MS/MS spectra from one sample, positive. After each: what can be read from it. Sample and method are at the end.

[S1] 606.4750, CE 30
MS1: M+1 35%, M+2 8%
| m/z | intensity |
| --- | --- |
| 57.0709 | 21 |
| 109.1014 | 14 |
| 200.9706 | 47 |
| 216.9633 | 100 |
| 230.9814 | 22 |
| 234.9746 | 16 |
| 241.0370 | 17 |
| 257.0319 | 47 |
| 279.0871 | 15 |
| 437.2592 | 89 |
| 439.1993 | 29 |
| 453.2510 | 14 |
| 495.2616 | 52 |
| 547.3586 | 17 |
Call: By mass alone: 109.1014 C8H13+. RT 18.5 min.

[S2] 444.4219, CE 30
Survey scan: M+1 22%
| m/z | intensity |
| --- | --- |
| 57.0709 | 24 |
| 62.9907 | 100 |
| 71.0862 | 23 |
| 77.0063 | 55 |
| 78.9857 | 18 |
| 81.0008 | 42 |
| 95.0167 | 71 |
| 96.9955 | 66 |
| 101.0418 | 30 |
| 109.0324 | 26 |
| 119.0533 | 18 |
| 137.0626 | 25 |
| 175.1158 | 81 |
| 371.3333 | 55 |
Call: By mass alone: 71.0862 C5H11+. RT 18.5 min.

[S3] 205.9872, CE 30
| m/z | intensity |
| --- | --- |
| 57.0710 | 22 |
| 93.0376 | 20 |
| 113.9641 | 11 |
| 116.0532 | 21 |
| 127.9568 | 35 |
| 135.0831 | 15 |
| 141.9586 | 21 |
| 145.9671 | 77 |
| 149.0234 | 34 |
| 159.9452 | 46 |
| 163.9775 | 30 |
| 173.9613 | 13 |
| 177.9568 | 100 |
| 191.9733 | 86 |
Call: Likely inorganic or metal-containing ion. RT 18.5 min.

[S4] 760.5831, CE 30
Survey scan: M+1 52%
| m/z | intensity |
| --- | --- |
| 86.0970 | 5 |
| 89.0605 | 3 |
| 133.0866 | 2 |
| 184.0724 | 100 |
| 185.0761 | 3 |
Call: Best ion formula, uncertain: C42H83NO8P+. The call may need more than this one scan. RT 18.5 min.

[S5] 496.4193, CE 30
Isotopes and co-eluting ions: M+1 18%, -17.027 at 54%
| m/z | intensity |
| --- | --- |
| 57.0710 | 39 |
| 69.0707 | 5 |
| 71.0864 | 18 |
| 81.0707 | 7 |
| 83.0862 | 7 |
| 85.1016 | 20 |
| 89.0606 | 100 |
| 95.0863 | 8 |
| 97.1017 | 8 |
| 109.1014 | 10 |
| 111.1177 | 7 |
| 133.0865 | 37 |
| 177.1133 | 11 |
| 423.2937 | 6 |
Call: Tentatively 3,6,9,12,15,18-Hexaoxadotriacontan-1-ol, CCCCCCCCCCCCCCOCCOCCOCCOCCOCCOCCO or a related isomer (C26H54O7, [M+NH4]+). RT 18.5 min.
Structure candidates for C26H54O7 [M+NH4]+, most likely first: 3,6,9,12,15,18-Hexaoxadotriacontan-1-ol, CCCCCCCCCCCCCCOCCOCCOCCOCCOCCOCCO (0.57); none of these (0.43)
Assigned peaks: 57.0710 C4H9+; 69.0707 C5H9+; 71.0864 C5H11+; 81.0707 C6H9+; 83.0862 C6H11+; 85.1016 C6H13+; 95.0863 C7H11+; 97.1017 C7H13+; 109.1014 C8H13+; 111.1177 C8H15+

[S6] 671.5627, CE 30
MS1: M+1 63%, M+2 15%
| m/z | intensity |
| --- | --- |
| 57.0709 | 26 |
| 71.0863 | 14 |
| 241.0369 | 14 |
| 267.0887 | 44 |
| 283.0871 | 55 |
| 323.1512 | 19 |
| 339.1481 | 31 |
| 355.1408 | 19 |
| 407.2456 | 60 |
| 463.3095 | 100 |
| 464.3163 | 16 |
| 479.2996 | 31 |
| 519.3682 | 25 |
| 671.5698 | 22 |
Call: Best ion formula, uncertain: C40H79O5S+. The call may need more than this one scan. Much of the strong signal is not assigned to this ion. RT 18.5 min.

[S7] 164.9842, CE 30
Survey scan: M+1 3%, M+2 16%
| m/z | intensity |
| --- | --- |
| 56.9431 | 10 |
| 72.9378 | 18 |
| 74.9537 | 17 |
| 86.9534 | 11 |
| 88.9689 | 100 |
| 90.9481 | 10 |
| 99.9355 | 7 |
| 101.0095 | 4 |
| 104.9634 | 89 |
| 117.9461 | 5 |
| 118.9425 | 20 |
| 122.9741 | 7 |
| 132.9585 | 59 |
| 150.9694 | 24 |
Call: Likely inorganic or metal-containing ion. RT 18.5 min.

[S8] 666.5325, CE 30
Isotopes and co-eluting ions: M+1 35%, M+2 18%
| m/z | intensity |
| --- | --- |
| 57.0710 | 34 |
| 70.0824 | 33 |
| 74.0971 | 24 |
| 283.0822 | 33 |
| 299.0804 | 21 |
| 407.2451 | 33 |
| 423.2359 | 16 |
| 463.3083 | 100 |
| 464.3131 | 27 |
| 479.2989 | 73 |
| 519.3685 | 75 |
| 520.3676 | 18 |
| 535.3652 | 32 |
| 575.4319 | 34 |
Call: By mass alone: 74.0971 C4H12N+. RT 18.5 min.

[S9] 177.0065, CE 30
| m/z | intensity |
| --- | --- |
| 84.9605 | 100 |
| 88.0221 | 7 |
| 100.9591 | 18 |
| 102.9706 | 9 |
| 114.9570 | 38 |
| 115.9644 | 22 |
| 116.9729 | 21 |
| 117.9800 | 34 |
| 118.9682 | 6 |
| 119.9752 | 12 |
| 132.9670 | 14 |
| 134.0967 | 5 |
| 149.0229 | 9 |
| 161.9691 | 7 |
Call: Likely inorganic or metal-containing ion. RT 18.5 min.

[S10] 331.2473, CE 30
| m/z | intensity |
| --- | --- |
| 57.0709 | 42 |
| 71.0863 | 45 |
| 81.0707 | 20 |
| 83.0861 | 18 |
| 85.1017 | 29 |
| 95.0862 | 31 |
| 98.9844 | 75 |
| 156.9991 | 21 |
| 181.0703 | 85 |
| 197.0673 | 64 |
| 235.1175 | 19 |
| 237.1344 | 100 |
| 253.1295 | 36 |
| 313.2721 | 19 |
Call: Best ion formula, uncertain: C18H35O5+. The call may need more than this one scan. Much of the strong signal is not assigned to this ion. RT 18.5 min.

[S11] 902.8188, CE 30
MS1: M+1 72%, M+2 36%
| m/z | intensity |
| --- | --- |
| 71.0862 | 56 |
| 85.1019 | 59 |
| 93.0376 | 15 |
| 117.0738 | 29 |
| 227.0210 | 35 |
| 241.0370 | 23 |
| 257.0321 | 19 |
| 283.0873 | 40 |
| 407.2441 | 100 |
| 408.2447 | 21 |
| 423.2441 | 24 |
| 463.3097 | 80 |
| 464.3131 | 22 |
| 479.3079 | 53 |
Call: By mass alone: 85.1019 C6H13+, 71.0862 C5H11+. RT 18.5 min.

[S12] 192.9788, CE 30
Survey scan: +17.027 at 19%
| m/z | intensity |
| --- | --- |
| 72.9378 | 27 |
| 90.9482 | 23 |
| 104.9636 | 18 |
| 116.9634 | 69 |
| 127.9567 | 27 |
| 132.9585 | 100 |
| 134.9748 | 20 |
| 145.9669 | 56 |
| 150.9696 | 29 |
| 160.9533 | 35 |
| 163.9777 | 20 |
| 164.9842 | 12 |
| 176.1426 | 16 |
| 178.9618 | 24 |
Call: Likely inorganic or metal-containing ion. RT 18.5 min.

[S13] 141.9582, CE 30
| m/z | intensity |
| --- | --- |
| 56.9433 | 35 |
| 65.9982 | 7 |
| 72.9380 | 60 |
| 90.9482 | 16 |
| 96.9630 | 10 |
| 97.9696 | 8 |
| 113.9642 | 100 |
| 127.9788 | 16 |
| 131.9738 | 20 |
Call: Likely inorganic or metal-containing ion. RT 18.5 min.

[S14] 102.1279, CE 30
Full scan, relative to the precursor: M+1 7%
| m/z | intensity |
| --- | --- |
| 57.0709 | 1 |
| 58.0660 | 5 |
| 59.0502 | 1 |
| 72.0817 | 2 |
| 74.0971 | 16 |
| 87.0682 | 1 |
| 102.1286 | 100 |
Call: [M+H]+ of C6H15N, probably Triethylamine, CCN(CC)CC. RT 18.5 min.
Structure candidates for C6H15N [M+H]+, most likely first: Triethylamine, CCN(CC)CC (0.77); none of these (0.23)
Assigned peaks: 58.0660 C3H8N+; 72.0817 C4H10N+; 74.0971 C4H12N+; 102.1286 C6H16N+ (precursor)

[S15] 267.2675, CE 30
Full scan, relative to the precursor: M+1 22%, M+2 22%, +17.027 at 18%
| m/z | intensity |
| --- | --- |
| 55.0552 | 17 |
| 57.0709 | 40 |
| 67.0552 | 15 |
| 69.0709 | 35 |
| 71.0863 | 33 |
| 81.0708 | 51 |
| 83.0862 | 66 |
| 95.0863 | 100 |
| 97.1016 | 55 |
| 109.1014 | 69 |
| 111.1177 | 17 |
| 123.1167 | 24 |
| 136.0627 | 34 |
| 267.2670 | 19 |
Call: Tentatively the lipid FOH 18:2 (C18H34O, [M+H]+). RT 18.5 min.
Assigned peaks: 55.0552 C4H7+; 57.0709 C4H9+; 67.0552 C5H7+; 69.0709 C5H9+; 71.0863 C5H11+; 81.0708 C6H9+; 83.0862 C6H11+; 95.0863 C7H11+; 97.1016 C7H13+; 109.1014 C8H13+; 111.1177 C8H15+; 123.1167 C9H15+; 267.2670 C18H35O+ (precursor)

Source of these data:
Organism or sample type: Homo sapiens
Mass spectrometer: Agilent 6545 QTOF
Run details: strain: MDA-MB-231; material: breast cancer cells; extract: 80% methanol; genotype: control (empty vector); chromatography: Reversed phase; Agilent InfityLab Poroshell 120 SB-C18 (100 x 2.1mm, 2.7um)
Title: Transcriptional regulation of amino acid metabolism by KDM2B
